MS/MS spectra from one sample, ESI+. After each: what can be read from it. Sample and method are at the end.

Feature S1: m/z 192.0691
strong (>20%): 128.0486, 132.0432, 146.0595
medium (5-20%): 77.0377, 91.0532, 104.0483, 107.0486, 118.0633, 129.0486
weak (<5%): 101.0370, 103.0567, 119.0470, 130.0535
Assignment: Reads as calcium adduct ion (CaC7H12N4+). (p = 0.59). Observed at 3.3 min.

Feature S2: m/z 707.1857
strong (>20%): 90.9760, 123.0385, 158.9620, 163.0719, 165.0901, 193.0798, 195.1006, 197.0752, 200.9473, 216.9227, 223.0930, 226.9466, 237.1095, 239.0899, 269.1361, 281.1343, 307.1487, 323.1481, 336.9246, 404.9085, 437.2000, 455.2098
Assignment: Best ion formula, uncertain: C30H36NaO18+. This ion alone may not settle the call. (p = 0.83). Observed at 10.0 min.
Annotated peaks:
  455.2098 C26H31O7+
  223.0930 C10H16NaO4+
  163.0719 C8H12NaO2+

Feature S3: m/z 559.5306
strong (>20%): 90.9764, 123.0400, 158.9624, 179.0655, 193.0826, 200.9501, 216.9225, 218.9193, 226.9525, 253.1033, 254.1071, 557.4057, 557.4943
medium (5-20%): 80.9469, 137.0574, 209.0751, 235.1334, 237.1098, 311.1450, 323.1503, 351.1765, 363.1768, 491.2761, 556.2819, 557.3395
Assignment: Reads as inorganic or metal-containing ion. This scan alone may not settle the call. (p = 0.78). Observed at 10.8 min.

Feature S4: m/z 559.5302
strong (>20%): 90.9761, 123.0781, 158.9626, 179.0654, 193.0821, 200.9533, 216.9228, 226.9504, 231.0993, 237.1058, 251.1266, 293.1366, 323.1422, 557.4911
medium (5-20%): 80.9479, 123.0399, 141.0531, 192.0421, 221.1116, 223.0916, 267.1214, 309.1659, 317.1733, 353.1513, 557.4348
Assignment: Reads as inorganic or metal-containing ion. This scan alone may not settle the call. (p = 0.78). Observed at 10.8 min.

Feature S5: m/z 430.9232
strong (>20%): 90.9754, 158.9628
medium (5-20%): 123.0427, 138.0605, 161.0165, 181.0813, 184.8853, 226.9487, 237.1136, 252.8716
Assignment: Reads as inorganic or metal-containing ion. (p = 0.80). Observed at 10.8 min.

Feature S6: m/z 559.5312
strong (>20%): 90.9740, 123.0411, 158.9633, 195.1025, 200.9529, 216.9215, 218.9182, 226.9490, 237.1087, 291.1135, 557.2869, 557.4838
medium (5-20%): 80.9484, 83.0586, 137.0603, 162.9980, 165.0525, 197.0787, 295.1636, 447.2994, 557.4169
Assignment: Reads as inorganic or metal-containing ion. (p = 0.80). Observed at 10.8 min.

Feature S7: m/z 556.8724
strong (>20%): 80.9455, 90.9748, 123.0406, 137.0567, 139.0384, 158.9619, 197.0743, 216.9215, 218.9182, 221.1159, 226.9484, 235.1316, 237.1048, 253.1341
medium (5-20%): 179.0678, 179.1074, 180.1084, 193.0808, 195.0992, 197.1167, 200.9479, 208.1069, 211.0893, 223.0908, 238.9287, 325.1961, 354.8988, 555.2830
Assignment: Reads as inorganic or metal-containing ion. (p = 0.80). Observed at 10.8 min.

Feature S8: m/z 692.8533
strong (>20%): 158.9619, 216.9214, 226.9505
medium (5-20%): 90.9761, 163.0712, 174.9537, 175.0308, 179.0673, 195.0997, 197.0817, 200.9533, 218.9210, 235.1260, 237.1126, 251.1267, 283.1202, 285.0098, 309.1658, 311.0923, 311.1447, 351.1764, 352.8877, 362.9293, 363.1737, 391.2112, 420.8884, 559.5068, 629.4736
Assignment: Reads as inorganic or metal-containing ion. (p = 0.80). Observed at 10.9 min.

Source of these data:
Sample origin: Homo sapiens
MS platform: maXis
Clinical group: ulcerative colitis
Material: feces
Study: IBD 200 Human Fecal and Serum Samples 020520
Keywords: human, fecal, IBD
